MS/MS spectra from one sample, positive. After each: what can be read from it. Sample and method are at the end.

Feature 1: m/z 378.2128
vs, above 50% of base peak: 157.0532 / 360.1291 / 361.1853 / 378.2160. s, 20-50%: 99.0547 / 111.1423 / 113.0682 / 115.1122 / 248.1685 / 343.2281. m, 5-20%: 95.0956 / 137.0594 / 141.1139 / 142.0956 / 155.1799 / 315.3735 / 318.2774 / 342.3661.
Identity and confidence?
Fragments with one fitting formula: 155.1799 C11H23+, 141.1139 C6H13N4+, 115.1122 C7H15O+. Elutes at 2.1 min.

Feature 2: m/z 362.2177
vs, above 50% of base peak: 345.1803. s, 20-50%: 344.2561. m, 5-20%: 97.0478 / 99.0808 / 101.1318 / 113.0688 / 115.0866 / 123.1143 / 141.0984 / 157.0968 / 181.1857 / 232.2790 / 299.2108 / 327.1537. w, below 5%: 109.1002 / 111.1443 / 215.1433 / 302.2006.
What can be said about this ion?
Ion formula C17H32NO7+; adduct and structure open. A better scan would help confirm this. Elutes at 2.1 min.

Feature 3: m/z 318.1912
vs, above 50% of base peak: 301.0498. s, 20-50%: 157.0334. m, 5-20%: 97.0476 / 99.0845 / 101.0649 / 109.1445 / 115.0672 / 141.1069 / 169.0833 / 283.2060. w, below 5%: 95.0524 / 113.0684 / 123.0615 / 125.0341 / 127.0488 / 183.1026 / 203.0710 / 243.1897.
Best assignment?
Ion formula C15H28NO6+; adduct and structure open. A better scan would help confirm this. Some main peaks are unassigned, so the spectrum may be mixed. Elutes at 2.1 min.

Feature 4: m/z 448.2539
vs, above 50% of base peak: 97.0647 [C6H9O+] / 99.0439 [C5H7O2+] / 115.0754 [C6H11O2+] / 169.0861 [C9H13O3+]. s, 20-50%: 101.0597 [C5H9O2+] / 109.0649 [C7H9O+] / 111.0804 [C7H11O+] / 113.0596 [C6H9O2+] / 123.0805 [C8H11O+] / 125.0600 [C7H9O2+] / 131.0705 [C6H11O3+] / 141.0910 [C8H13O2+] / 157.0861 [C8H13O3+]. m, 5-20%: 95.0856 [C7H11+] / 111.0439 [C6H7O2+] / 127.0751 [C7H11O2+] / 143.0708 [C7H11O3+] / 165.0908 [C10H13O2+].
Best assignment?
Ion formula probably C21H38NO9+. (p = 0.59). Elutes at 2.2 min.

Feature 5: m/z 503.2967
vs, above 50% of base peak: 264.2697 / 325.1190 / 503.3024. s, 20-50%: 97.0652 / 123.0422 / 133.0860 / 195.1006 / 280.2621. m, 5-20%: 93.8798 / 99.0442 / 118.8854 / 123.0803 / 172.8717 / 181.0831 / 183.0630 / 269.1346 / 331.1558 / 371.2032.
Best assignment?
Fragments with one fitting formula: 133.0860 C6H13O3+, 123.0803 C8H11O+, 99.0442 C5H7O2+, 97.0652 C6H9O+. Elutes at 2.2 min.

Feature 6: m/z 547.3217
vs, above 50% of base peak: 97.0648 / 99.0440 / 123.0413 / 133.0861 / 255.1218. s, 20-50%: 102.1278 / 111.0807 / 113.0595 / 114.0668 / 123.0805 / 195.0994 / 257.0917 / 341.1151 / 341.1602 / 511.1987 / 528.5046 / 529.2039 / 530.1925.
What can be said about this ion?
Fragments with one fitting formula: 133.0861 C6H13O3+, 123.0805 C8H11O+, 113.0595 C6H9O2+, 111.0807 C7H11O+, 102.1278 C6H16N+, 99.0440 C5H7O2+, 97.0648 C6H9O+. Elutes at 2.3 min.

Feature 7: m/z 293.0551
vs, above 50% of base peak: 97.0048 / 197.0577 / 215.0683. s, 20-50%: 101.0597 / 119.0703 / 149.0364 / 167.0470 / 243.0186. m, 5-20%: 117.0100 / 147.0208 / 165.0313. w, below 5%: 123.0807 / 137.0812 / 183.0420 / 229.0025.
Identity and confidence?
Reads as inorganic or metal-containing ion. A better scan would help confirm this. (p = 0.78). Elutes at 2.3 min.

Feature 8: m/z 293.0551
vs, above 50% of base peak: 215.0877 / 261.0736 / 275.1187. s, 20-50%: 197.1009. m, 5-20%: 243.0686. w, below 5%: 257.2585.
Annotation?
Reads as inorganic or metal-containing ion. A better scan would help confirm this. (p = 0.78). Elutes at 2.3 min.

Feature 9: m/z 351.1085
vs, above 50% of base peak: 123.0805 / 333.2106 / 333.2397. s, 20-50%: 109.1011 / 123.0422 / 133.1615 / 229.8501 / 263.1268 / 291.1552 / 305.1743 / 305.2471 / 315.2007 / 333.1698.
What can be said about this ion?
Fragments with one fitting formula: 123.0805 C8H11O+, 109.1011 C8H13+. Elutes at 2.3 min.

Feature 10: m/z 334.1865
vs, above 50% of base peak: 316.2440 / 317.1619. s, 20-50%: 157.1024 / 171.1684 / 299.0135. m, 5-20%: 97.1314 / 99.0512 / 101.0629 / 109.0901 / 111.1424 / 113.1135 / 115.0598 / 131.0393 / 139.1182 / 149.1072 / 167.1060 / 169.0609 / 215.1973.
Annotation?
Ion formula C15H28NO7+; adduct and structure open. A better scan would help confirm this. Elutes at 2.3 min.

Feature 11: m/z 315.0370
vs, above 50% of base peak: 315.0374 [C7H18NaO8P2+ (precursor)]. m, 5-20%: 283.0114 [C6H14NaO7P2+]. w, below 5%: 118.9871 [CH5NaO3P+] / 189.0289 [C5H11NaO4P+] / 219.0397 [C6H13NaO5P+] / 227.1183 / 237.0502 / 255.1133 / 269.1288 / 285.0875 / 287.1399 / 297.1239 / 299.1031 / 300.1115.
Annotation?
Ion formula probably C7H18NaO8P2+. (p = 0.65). Elutes at 2.4 min.

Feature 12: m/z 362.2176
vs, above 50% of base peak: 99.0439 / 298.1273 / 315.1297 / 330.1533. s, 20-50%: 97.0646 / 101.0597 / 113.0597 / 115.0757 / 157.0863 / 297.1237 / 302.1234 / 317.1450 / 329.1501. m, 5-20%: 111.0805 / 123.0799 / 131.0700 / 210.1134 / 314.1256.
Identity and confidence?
Ion formula C17H32NO7+; adduct and structure open. A better scan would help confirm this. Elutes at 2.4 min.

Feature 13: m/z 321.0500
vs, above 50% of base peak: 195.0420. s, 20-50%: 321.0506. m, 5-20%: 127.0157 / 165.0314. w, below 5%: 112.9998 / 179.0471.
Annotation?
Candidate ion formulas, none certain: C8H19O9P2+, score 0.85; C14H15ClNaO5+, score 0.14. Top candidate: [M+H]+ of C8H18O9P2. If C8H19O9P2+: assigned ions: 195.0420 C6H12O5P+, 165.0314 C5H10O4P+, 127.0157 C2H8O4P+. Elutes at 2.4 min.

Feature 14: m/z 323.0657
vs, above 50% of base peak: 127.0157 [C2H8O4P+] / 197.0578 [C6H14O5P+] / 227.0684 [C7H16O6P+]. s, 20-50%: 97.0049 [CH6O3P+] / 245.0788. m, 5-20%: 149.0364 [C5H10O3P+] / 167.0471 [C5H12O4P+] / 179.0471 [C6H12O4P+] / 195.0423 [C6H12O5P+] / 196.0457 / 273.0294 [C7H15O7P2+]. w, below 5%: 101.0597 [C5H9O2+] / 291.0399 [C7H17O8P2+].
What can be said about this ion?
Ion formula probably C8H21O9P2+. (p = 0.63). Elutes at 2.4 min.

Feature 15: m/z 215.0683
vs, above 50% of base peak: 97.0048 [CH6O3P+] / 119.0703 [C5H11O3+]. s, 20-50%: 101.0596 [C5H9O2+] / 215.0697 [C6H16O6P+ (precursor)]. m, 5-20%: 137.0810 / 165.0311 [C5H10O4P+].
What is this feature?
Ion formula probably C6H16O6P+. (p = 0.68). Elutes at 2.5 min.

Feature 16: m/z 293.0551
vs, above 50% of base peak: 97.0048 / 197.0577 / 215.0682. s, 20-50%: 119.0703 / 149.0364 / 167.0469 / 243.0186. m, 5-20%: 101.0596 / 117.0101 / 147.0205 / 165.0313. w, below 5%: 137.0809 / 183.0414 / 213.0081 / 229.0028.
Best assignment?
Reads as inorganic or metal-containing ion. A better scan would help confirm this. (p = 0.78). Elutes at 2.5 min.

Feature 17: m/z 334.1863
vs, above 50% of base peak: 97.0647 [C6H9O+] / 99.0437 [C5H7O2+] / 302.1407. s, 20-50%: 101.0596 [C5H9O2+] / 109.0643 [C7H9O+] / 113.0591 [C6H9O2+] / 131.0703 [C6H11O3+] / 169.0865 [C9H13O3+] / 176.0660. m, 5-20%: 111.0802 [C7H11O+] / 115.0753 [C6H11O2+] / 123.0798 [C8H11O+] / 137.0968 [C9H13O+] / 144.9888 / 161.0949.
Best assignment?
C15H28NO7+; most likely C15H24O7 as [M+NH4]+. No structure assigned. A better scan would help confirm this. (p = 0.75). Elutes at 2.5 min.

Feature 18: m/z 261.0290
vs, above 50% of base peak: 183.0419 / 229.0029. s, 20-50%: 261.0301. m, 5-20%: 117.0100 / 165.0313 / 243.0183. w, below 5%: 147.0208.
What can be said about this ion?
Reads as metal adduct ion. (p = 0.72). Elutes at 2.6 min.

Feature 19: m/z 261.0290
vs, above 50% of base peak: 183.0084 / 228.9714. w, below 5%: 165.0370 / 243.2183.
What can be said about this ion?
Reads as metal adduct ion. A better scan would help confirm this. (p = 0.71). Elutes at 2.6 min.

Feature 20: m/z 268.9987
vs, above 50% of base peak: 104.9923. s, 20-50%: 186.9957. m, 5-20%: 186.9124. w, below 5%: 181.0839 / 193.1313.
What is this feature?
Ion formula probably C10H7Cl2N4O+. A better scan would help confirm this. Some main peaks are unassigned, so the spectrum may be mixed. Elutes at 2.6 min.

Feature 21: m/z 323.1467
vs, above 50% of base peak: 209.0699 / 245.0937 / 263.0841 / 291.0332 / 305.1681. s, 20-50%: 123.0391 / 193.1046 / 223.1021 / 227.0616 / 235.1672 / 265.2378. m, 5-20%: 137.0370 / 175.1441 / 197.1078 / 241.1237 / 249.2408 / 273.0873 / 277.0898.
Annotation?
Ion formula probably C15H24NaO6+. A better scan would help confirm this. Elutes at 2.7 min.

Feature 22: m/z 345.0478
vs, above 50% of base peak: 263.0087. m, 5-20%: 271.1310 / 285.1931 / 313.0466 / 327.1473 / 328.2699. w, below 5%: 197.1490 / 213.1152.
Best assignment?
Candidate ion formulas, none certain: C8H20NaO9P2+, score 0.21. Elutes at 2.7 min.

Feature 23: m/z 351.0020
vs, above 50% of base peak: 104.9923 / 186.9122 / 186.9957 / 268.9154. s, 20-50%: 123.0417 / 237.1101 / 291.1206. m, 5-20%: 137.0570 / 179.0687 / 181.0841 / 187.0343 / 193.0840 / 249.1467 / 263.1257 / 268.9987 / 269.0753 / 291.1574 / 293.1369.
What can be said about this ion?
Probably not a sample metabolite as such: salt cluster ion, C8H12O8Na5+. A better scan would help confirm this. (p = 0.85). Elutes at 2.7 min.

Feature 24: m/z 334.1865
vs, above 50% of base peak: 97.0648 [C6H9O+] / 99.0439 [C5H7O2+] / 101.0599 [C5H9O2+] / 109.0647 [C7H9O+] / 115.0754 [C6H11O2+]. s, 20-50%: 111.0798 [C7H11O+] / 113.0599 [C6H9O2+] / 123.0804 [C8H11O+] / 125.0607 [C7H9O2+] / 131.0704 [C6H11O3+] / 141.0920 [C8H13O2+] / 157.0862 [C8H13O3+] / 169.0869 [C9H13O3+] / 215.1281 [C11H19O4+] / 316.1584. m, 5-20%: 135.1362 / 275.1208 / 302.2712.
What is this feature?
C15H28NO7+; most likely C15H24O7 as [M+NH4]+. No structure assigned. A better scan would help confirm this. (p = 0.74). Elutes at 2.8 min.

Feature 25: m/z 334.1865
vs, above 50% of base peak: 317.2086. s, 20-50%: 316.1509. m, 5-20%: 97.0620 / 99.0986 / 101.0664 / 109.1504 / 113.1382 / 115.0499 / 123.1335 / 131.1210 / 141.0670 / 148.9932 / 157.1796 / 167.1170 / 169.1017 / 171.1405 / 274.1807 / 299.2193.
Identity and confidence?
Ion formula C15H28NO7+; adduct and structure open. A better scan would help confirm this. Elutes at 2.8 min.

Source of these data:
Mass spectrometer: LTQ Velos ETD
Method: LC-MS/MS lipidomics positive mode
Run type: pooled QC
Title: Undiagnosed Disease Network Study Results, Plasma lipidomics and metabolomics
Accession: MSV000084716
